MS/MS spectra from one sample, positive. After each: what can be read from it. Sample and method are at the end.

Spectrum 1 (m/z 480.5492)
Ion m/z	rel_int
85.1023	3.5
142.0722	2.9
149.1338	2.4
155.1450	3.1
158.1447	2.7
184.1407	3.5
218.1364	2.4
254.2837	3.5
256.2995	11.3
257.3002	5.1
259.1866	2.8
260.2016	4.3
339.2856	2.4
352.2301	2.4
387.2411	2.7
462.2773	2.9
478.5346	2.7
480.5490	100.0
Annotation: Ion formula C33H70N+; adduct and structure open. Eluted at 415 s.

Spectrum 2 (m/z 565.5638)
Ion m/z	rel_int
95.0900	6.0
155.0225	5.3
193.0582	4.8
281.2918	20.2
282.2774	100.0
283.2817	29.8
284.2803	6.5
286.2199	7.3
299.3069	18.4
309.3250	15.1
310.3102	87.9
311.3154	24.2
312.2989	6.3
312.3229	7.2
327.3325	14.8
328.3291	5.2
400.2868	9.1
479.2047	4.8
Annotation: [M+H]+ of C36H72N2O2; a weak lead is N-[2-(hexadecanoylamino)ethyl]octadecanamide, CCCCCCCCCCCCCCCCCC(=O)NCCNC(=O)CCCCCCCCCCCCCCC or something close to it. This scan alone may not settle the call. Confidence 0.57. Eluted at 421 s.
Peaks:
- 282.2774: C18H36NO+
- 299.3069: C18H39N2O+
- 309.3250: C20H41N2+
- 310.3102: C20H40NO+
Chance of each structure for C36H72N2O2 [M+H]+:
- N-[2-(hexadecanoylamino)ethyl]octadecanamide, CCCCCCCCCCCCCCCCCC(=O)NCCNC(=O)CCCCCCCCCCCCCCC (0.57)
- not listed (0.43)

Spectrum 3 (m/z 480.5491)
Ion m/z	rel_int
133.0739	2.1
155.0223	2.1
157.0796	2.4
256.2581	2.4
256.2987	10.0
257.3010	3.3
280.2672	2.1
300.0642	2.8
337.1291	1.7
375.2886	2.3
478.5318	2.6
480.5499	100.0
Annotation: Ion formula probably C33H70N+. Eluted at 448 s.

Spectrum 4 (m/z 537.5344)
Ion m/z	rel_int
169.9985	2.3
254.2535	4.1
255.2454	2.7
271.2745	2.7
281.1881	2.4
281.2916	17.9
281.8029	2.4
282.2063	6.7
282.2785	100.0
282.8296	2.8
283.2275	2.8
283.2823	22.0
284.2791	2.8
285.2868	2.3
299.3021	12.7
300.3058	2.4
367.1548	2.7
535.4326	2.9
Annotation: Ion C34H69N2O2+, likely [M+H]+ of C34H68N2O2; structure open. This scan alone may not settle the call. Confidence 0.93. Eluted at 448 s.
Peaks:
- 282.2785: C18H36NO+
Chance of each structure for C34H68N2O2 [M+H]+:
- N-[2-(hexadecanoylamino)ethyl]hexadecanamide, CCCCCCCCCCCCCCCC(=O)NCCNC(=O)CCCCCCCCCCCCCCC (0.45)
- not listed (0.55)

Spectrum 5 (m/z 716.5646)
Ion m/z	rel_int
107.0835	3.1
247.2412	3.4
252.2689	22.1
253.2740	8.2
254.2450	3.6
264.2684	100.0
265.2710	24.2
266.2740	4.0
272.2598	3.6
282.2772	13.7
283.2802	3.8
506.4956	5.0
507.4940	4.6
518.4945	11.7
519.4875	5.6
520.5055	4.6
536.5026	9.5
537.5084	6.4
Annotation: A weak lead: HexCer 34:1;O3, C40H77NO9, [M+H]+. Confidence 0.70. Eluted at 450 s.
Peaks:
- 252.2689: C17H34N+
- 264.2684: C18H34N+
- 282.2772: C18H36NO+
- 507.4940: C37H63+
- 518.4945: C34H64NO2+
- 520.5055: C34H66NO2+
- 536.5026: C34H66NO3+

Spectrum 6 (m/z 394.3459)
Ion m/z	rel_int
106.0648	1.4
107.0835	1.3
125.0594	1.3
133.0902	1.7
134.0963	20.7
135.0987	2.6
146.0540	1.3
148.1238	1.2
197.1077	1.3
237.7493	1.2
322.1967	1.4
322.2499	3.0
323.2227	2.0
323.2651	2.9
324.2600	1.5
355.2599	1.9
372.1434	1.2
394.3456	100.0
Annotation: Tentatively DODPA, CC(C)(C)CC(C)(C)c1ccc(Nc2ccc(C(C)(C)CC(C)(C)C)cc2)cc1 (C28H43N, [M+H]+). This scan alone may not settle the call. Confidence 0.65. Eluted at 450 s.
Peaks:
- 106.0648: C7H8N+
- 134.0963: C9H12N+
- 394.3456: precursor
Chance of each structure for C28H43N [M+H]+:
- DODPA, CC(C)(C)CC(C)(C)c1ccc(Nc2ccc(C(C)(C)CC(C)(C)C)cc2)cc1 (0.65)
- CCC(C)CC(C)(C)c1ccc(Nc2ccc(C(C)(C)CC(C)(C)C)cc2)cc1 (0.05)
- not listed (0.30)

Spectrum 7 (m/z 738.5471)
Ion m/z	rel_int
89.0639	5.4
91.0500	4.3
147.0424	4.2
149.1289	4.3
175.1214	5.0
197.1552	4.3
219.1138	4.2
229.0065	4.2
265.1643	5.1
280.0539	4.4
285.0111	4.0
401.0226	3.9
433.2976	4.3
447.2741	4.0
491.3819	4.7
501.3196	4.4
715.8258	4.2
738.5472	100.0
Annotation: Ion formula probably C42H77NO7P+. This scan alone may not settle the call. Eluted at 450 s.

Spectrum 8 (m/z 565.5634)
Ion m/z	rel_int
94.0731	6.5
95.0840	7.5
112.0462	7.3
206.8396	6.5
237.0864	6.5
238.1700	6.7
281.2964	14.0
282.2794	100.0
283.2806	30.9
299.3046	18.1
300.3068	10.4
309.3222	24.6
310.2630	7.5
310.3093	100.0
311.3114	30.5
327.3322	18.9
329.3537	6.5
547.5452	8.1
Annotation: [M+H]+ of C36H72N2O2; probably N-[2-(hexadecanoylamino)ethyl]octadecanamide, CCCCCCCCCCCCCCCCCC(=O)NCCNC(=O)CCCCCCCCCCCCCCC or a near isomer. Likely class: Fatty Acyls. This scan alone may not settle the call. Confidence 0.72. Eluted at 452 s.
Peaks:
- 282.2794: C18H36NO+
- 299.3046: C18H39N2O+
- 310.3093: C20H40NO+
- 329.3537: C20H45N2O+
Chance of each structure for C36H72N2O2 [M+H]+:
- N-[2-(hexadecanoylamino)ethyl]octadecanamide, CCCCCCCCCCCCCCCCCC(=O)NCCNC(=O)CCCCCCCCCCCCCCC (0.72)
- not listed (0.28)

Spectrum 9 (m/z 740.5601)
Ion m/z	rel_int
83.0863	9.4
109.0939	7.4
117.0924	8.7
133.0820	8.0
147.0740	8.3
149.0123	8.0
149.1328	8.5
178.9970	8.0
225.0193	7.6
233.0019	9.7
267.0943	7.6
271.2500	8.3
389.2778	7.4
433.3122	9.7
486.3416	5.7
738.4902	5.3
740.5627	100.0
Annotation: Ion formula probably C42H79NO7P+. This scan alone may not settle the call. Eluted at 466 s.

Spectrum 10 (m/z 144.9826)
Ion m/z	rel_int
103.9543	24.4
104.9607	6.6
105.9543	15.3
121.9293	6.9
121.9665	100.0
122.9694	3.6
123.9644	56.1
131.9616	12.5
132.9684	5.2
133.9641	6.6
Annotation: Reads as inorganic or metal-containing ion. Confidence 0.80. Eluted at 474 s.

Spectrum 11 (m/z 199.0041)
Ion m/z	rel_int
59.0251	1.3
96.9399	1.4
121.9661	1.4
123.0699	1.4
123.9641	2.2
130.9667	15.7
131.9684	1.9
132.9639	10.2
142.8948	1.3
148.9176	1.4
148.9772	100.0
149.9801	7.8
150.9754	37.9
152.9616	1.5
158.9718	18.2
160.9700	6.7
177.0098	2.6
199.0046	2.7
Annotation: Reads as inorganic or metal-containing ion. Confidence 0.80. Eluted at 481 s.

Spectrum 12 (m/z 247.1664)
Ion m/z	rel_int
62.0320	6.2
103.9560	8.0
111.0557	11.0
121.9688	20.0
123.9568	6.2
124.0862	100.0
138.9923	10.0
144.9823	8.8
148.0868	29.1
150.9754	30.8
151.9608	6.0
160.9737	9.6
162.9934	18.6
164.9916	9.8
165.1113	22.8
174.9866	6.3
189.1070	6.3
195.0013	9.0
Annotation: Ion formula probably C12H19N6+. This scan alone may not settle the call. Confidence 0.73. Eluted at 481 s.
Peaks:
- 124.0862: C6H10N3+
- 148.0868: C8H10N3+ loss of C4H9N3

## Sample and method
Organism: Mus musculus
Instrument: impact
This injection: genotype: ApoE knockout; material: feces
Dataset: ApoE-Knockout Mice Hypoxia Antibiotics
Repository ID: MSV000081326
